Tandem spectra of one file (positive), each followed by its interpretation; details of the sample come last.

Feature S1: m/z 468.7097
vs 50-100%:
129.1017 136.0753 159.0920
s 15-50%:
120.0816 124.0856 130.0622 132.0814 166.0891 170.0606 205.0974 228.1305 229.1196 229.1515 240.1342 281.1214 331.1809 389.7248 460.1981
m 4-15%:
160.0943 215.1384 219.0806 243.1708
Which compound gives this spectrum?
Fragments with one fitting formula: 136.0753 C8H10NO+, 129.1017 C6H13N2O+. Often a marker: 136.0753 (tyrosine immonium); isomers are possible. No confident formula. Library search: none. RT = 215 s

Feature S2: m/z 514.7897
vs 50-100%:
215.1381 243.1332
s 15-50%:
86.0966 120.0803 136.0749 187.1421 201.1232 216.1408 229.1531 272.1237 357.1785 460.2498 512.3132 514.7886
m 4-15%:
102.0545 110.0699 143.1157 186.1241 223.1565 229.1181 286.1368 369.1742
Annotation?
Fragments with one fitting formula: 120.0803 C8H10N+, 102.0545 C4H8NO2+, 86.0966 C5H12N+. Often a marker: 120.0803 (phenylalanine immonium), 86.0966 (leucine or isoleucine immonium); isomers are possible. No confident formula. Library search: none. RT = 216 s

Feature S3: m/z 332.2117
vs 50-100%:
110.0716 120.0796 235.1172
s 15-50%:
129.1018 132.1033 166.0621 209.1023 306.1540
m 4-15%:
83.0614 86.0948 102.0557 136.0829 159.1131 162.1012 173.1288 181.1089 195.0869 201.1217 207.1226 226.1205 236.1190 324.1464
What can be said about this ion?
Fragments with one fitting formula: 129.1018 C6H13N2O+. No confident formula. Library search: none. RT = 216 s

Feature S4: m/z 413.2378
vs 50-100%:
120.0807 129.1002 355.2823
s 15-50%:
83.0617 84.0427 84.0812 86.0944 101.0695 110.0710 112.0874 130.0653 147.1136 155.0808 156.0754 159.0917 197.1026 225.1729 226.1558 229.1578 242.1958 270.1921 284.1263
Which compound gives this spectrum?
Fragments with one fitting formula: 155.0808 C7H11N2O2+, 120.0807 C8H10N+, 84.0812 C5H10N+. Often a marker: 120.0807 (phenylalanine immonium), 84.0812 (lysine or pipecolate immonium); isomers are possible. No confident formula. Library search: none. RT = 216 s

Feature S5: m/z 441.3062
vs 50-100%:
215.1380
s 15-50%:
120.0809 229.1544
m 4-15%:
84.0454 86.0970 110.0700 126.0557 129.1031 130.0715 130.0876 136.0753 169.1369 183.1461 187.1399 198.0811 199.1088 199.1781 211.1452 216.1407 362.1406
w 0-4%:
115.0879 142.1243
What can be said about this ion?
Ion C22H41N4O5+, likely [M+H]+ of C22H40N4O5; structure open. A better scan would help confirm this. (p = 0.92). RT = 216 s

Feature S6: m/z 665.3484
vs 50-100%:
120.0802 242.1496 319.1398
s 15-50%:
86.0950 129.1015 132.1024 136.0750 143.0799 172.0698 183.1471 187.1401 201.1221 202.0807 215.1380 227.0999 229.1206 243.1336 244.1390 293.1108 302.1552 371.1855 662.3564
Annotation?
Fragments with one fitting formula: 136.0750 C8H10NO+, 129.1015 C6H13N2O+, 120.0802 C8H10N+. Often a marker: 136.0750 (tyrosine immonium), 120.0802 (phenylalanine immonium); isomers are possible. No confident formula. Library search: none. RT = 216 s

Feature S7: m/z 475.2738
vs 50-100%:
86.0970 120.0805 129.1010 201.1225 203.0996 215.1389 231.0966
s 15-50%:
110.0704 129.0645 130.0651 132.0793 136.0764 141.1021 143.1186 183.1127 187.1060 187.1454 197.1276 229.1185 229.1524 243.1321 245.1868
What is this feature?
Tentative composition C21H39N4O8+. A better scan would help confirm this. (p = 0.72). RT = 217 s

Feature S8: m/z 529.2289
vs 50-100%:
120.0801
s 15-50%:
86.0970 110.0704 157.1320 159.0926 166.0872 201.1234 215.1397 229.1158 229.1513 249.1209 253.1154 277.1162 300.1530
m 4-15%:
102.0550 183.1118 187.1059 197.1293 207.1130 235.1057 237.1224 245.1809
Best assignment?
Assigned ions: 201.1234 C9H17N2O3+, 120.0801 C8H10N+. Ion C26H33N4O8+, likely [M+H]+ of C26H32N4O8; structure open. (p = 0.88). RT = 217 s.
Possible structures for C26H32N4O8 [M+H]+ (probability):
  0.19 NC(Cc1ccccc1)C(=O)NC(CCC(=O)O)C(=O)NC(CO)C(=O)NC(Cc1ccccc1)C(=O)O (in silico)
  0.81 not listed

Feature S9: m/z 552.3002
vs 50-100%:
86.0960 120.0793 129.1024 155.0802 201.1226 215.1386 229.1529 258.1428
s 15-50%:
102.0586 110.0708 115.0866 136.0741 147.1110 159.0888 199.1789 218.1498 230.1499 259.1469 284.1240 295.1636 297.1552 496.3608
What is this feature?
Tentative composition C26H42N5O8+. A better scan would help confirm this. (p = 0.65). RT = 218 s

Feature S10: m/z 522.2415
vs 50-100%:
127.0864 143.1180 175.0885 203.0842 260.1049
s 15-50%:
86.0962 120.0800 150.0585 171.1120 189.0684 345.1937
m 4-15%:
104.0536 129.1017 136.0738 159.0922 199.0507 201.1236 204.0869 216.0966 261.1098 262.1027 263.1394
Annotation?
Main product ions: 143.1180 C7H15N2O+, 127.0864 C6H11N2O+. Tentative composition C21H40N5O6S2+. (p = 0.69). RT = 218 s

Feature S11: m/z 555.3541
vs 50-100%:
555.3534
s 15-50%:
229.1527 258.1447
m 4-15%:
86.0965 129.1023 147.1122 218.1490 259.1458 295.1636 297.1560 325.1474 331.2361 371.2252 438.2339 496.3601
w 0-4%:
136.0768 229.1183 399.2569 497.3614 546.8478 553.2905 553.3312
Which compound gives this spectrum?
Fragments with one fitting formula: 147.1122 C6H15N2O2+, 129.1023 C6H13N2O+, 86.0965 C5H12N+. Often a marker: 86.0965 (leucine or isoleucine immonium); isomers are possible. No confident formula. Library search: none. RT = 219 s

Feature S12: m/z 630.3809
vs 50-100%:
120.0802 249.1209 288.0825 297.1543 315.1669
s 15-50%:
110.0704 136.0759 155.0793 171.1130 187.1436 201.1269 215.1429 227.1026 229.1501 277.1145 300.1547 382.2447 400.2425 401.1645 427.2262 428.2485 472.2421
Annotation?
Tentative composition C28H52N7O9+. A better scan would help confirm this. (p = 0.71). RT = 219 s.
Possible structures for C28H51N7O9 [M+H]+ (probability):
  0.07 CCC(C)C(NC(=O)CNC(=O)C(N)CO)C(=O)NC(C)C(=O)NC(C(=O)NC(C)C(=O)NC(CC(C)C)C(=O)O)C(C)C
  0.05 CCC(C)C(NC(=O)C(CC(C)C)NC(=O)C(CO)NC(=O)C(N)CC(N)=O)C(=O)NC(C(=O)NC(C)C(=O)O)C(C)CC (in silico)
  0.88 not listed

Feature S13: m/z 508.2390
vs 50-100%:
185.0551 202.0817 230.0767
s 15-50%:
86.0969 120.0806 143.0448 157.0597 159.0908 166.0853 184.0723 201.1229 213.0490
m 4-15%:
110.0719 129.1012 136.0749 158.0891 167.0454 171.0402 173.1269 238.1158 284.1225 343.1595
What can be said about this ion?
Fragments with one fitting formula: 159.0908 C10H11N2+, 143.0448 C5H7N2O3+, 120.0806 C8H10N+. Often a marker: 159.0908 (tryptophan immonium), 120.0806 (phenylalanine immonium); isomers are possible. No confident formula. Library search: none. RT = 220 s

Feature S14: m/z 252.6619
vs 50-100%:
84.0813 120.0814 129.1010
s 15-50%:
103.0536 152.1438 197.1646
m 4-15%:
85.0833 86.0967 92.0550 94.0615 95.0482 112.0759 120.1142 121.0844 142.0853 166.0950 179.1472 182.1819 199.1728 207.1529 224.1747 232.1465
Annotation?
No confident formula. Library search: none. RT = 220 s

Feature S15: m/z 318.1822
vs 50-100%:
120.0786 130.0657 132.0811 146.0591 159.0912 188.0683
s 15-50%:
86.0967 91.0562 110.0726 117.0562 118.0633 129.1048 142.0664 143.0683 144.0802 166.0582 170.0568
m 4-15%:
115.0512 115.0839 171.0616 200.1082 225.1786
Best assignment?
Fragments with one fitting formula: 159.0912 C10H11N2+, 144.0802 C10H10N+, 86.0967 C5H12N+. Often a marker: 159.0912 (tryptophan immonium), 86.0967 (leucine or isoleucine immonium); isomers are possible. No confident formula. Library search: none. RT = 220 s

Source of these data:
Sample origin: Homo sapiens
Instrument: maXis
Extract: ethyl acetate and methanol
Material: sputum
Clinical group: cystic fibrosis
Method: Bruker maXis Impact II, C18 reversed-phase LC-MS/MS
Dataset: Longitudinal CF Sputum Samples
